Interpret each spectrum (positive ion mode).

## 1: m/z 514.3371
121.102 8 C9H13+
123.116 8 C9H15+
126.022 7
135.115 13 C10H15+
141.018 17 C6H5O4+
147.116 6 C11H15+
149.133 18 C11H17+
161.132 13 C12H17+
163.148 14 C12H19+
175.148 20 C13H19+
177.165 7 C13H21+
189.163 23 C14H21+
201.161 6 C15H21+
203.180 21 C15H23+
208.061 6 C10H10NO4+
215.178 14 C16H23+
229.191 6
285.257 100 C21H33+
286.261 24
337.249 7 C24H33O+
339.266 7 C24H35O+
464.283 29
Call: [M+NH4]+ of C27H44O8; a weak lead is Pregnanediol glucuronide, CC(O)C1CCC2C3CCC4CC(OC5OC(C(=O)O)C(O)C(O)C5O)CCC4(C)C3CCC12C or something close to it. (p = 0.55). Eluted at 289 s.
Structure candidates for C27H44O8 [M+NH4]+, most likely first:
Pregnanediol glucuronide, CC(O)C1CCC2C3CCC4CC(OC5OC(C(=O)O)C(O)C(O)C5O)CCC4(C)C3CCC12C, p=55%
CC(O)C1CCC2C3CCC4CC(OC5C(O)OC(C(=O)O)C(O)C5O)CCC4(C)C3CCC12C, p=4%
CC1CC2CC(OC3OC(C(=O)O)C(O)C(O)C3O)CCC2(C)C2CCC3(C)C(CCC3(C)O)C12, p=3%
CC(OC1OC(C(=O)O)C(O)C(O)C1O)C1CCC2C3CCC4CC(O)CCC4(C)C3CCC12C (in silico), p=3%
something else, p=35%

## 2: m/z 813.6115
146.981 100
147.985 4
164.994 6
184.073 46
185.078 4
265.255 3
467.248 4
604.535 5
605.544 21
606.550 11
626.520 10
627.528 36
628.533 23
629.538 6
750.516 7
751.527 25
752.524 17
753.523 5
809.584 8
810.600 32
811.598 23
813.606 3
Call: Ion formula probably C45H86N2O8P+. Another ion of the same compound would help confirm this. Eluted at 588 s.

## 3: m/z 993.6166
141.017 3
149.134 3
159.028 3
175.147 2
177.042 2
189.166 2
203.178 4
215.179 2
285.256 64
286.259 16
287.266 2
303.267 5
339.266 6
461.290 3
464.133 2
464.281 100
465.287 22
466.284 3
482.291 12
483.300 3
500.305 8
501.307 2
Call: Ion formula probably C54H89O16+. Another ion of the same compound would help confirm this. Eluted at 290 s.

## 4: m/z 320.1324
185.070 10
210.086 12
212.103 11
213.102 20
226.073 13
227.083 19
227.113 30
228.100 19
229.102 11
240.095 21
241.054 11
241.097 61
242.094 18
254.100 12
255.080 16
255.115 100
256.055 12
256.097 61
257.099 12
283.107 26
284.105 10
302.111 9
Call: C16H19N2O5+; most likely C16H18N2O5 as [M+H]+. No structure assigned. The selected precursor is its M+1 isotope peak. (p = 0.72). Eluted at 206 s.

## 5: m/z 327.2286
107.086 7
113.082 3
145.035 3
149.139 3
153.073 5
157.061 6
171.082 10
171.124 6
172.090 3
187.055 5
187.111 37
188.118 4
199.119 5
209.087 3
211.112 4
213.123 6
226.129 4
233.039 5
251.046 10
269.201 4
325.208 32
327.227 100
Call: The ion is C20H32NaO2+. Another ion of the same compound would help confirm this. Eluted at 398 s.

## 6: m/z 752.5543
107.089 4
119.082 5
129.052 6
143.086 5 C11H11+
146.983 9
147.989 5
184.072 100 C5H15NO4P+
185.070 7
197.115 5 C11H17O3+
294.284 5
294.316 5 C20H40N+
307.299 11 C21H39O+
358.299 6
361.276 48
362.283 10
392.294 9
393.269 4
441.248 4
613.550 14
614.556 6
693.472 6
749.539 6
Call: Ion formula probably C43H79NO7P+. Eluted at 555 s.

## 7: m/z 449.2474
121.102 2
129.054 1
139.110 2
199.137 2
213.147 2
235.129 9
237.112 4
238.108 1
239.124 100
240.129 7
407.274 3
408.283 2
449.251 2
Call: Candidate ion formulas, none certain: C20H37N2O9+ (score 0.16, explains 85%). Eluted at 342 s.

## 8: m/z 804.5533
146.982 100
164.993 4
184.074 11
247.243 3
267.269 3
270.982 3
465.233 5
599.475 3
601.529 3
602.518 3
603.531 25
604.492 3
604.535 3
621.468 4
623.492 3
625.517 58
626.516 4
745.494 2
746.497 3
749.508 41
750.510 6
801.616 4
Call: Ion formula probably C44H80NNaO8P+. (p = 0.68). Eluted at 635 s.

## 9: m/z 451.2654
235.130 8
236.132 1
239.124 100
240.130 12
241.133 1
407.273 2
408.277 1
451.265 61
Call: C23H40NaO7+; most likely C23H40O7 as [M+Na]+. No structure assigned. Likely class: Carboxylic acids and derivatives. Another ion of the same compound would help confirm this. (p = 0.90). Eluted at 343 s.

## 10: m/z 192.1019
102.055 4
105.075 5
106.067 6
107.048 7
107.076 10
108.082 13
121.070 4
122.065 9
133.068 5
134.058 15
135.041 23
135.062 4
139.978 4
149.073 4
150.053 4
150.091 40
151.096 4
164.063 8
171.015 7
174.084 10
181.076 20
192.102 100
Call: Losses from the precursor: C2H2O to 150.091. Fragments with one fitting formula: 108.082 C7H10N+. Eluted at 152 s.

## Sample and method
Source given for the study: animalia
Mass spectrometer: maXis
Preparation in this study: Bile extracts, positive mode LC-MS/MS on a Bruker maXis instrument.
Method: positive mode LC-MS/MS, maXis
Material: bile
Title: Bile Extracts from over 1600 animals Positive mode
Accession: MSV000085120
